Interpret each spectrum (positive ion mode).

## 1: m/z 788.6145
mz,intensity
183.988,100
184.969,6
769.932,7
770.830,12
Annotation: Ion formula probably C44H87NO8P+. Observed at 4328 s.

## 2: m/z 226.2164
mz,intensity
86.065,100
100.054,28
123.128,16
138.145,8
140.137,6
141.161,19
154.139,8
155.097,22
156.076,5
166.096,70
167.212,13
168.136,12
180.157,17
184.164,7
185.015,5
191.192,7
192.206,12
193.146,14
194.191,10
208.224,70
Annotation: Ion formula probably C14H28NO+. A better scan would help confirm this. Some main peaks are unassigned, so the spectrum may be mixed. Observed at 4329 s.

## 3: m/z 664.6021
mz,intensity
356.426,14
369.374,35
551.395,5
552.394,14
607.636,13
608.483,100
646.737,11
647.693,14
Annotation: Ion formula probably C45H78NO2+. A better scan would help confirm this. Observed at 4333 s.

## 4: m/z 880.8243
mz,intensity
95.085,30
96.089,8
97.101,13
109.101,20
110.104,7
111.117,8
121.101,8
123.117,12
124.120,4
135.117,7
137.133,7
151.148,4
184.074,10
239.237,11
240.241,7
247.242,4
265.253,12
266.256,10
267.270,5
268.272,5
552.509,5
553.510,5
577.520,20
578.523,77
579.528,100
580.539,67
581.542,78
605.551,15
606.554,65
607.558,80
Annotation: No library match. No formula scored well. Small ions: 137.133 C10H17+, 135.117 C10H15+, 123.117 C9H15+, 121.101 C9H13+, 111.117 C8H15+, 109.101 C8H13+, 97.101 C7H13+, 95.085 C7H11+. Observed at 4334 s.

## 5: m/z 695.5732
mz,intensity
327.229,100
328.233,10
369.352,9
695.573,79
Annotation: Likely the lipid CE 20:4 (C47H76O2, [M+Na]+). Observed at 4339 s.
Peak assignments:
  m/z 327.229 C20H32NaO2+
  m/z 369.352 C27H45+
  m/z 695.573 C47H76NaO2+ precursor

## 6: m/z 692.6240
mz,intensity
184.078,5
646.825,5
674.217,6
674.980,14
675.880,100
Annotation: Reads as inorganic or metal-containing ion. Observed at 4347 s.

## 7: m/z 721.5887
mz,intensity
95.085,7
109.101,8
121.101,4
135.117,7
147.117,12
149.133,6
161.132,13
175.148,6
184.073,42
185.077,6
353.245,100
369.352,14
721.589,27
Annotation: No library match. Tentative formulas, best first: C44H82O5P+ 0.26. Small ions: 161.132 C12H17+, 149.133 C11H17+, 147.117 C11H15+, 135.117 C10H15+, 109.101 C8H13+, 95.085 C7H11+. Observed at 4351 s.

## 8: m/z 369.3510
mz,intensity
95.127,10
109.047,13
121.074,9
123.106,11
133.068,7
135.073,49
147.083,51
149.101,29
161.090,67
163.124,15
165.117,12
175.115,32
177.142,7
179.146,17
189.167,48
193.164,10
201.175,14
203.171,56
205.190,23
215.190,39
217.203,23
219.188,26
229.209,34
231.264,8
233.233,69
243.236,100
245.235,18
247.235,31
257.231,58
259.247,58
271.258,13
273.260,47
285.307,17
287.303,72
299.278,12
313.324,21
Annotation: The ion is C27H45+. A better scan would help confirm this. Some main peaks are unassigned, so the spectrum may be mixed. Observed at 4355 s.

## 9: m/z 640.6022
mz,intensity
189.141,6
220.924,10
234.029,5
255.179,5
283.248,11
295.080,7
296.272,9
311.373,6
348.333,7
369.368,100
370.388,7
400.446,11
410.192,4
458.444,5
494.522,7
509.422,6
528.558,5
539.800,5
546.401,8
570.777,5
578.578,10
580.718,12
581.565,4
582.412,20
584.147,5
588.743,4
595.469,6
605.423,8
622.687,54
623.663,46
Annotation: Ion formula probably C43H78NO2+. A better scan would help confirm this. Some main peaks are unassigned, so the spectrum may be mixed. Observed at 4357 s.

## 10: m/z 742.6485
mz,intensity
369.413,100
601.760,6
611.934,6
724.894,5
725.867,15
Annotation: Ion formula probably C51H84NO2+. A better scan would help confirm this. Some main peaks are unassigned, so the spectrum may be mixed. Observed at 4358 s.

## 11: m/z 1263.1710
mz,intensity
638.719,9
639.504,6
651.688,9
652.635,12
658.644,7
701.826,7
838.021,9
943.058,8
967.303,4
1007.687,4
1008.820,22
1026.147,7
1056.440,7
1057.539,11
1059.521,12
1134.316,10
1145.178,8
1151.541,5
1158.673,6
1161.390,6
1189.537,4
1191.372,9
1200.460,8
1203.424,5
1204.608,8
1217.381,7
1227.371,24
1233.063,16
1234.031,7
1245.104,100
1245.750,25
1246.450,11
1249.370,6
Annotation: Ion formula probably C86H152NO4+. This ion alone may not settle the call. Observed at 4362 s.

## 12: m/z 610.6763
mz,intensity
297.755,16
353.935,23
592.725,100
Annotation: Reads as inorganic or metal-containing ion. Observed at 4364 s.

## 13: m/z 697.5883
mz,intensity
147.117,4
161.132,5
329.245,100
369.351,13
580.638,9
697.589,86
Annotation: Ion C47H78NaO2+, likely [M+Na]+ of C47H78O2; structure open. Observed at 4377 s.
Peak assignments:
  m/z 147.117 C11H15+
  m/z 161.132 C12H17+
  m/z 329.245 C20H34NaO2+
  m/z 369.351 C27H45+
  m/z 697.589 C47H78NaO2+ precursor

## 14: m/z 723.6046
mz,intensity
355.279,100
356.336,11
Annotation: Ion formula probably C49H80NaO2+. A better scan would help confirm this. Some main peaks are unassigned, so the spectrum may be mixed. Observed at 4387 s.

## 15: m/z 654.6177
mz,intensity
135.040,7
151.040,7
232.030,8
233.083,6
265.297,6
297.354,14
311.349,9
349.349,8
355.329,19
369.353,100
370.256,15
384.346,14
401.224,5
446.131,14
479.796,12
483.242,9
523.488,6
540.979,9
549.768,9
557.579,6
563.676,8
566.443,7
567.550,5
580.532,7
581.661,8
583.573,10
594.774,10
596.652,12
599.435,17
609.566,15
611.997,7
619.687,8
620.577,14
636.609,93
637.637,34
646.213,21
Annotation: Ion formula probably C44H80NO2+. Observed at 4391 s.

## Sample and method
Sample origin: Homo sapiens
Acquired on: LTQ Orbitrap Velos
Preparation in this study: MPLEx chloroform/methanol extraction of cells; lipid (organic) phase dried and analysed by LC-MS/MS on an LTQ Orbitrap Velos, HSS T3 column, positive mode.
Study design: Primary human lung fibroblasts were infected with recombinant MERS coronavirus (icMERS-CoV) or mock-infected, and cells were collected over a 0 to 48 h time course for lipidomics. The design compares infected with time-matched mock cells, with five replicates per condition.
Time: 48 h
Material: primary lung fibroblasts
Treatment: mock infection (no virus)
Method: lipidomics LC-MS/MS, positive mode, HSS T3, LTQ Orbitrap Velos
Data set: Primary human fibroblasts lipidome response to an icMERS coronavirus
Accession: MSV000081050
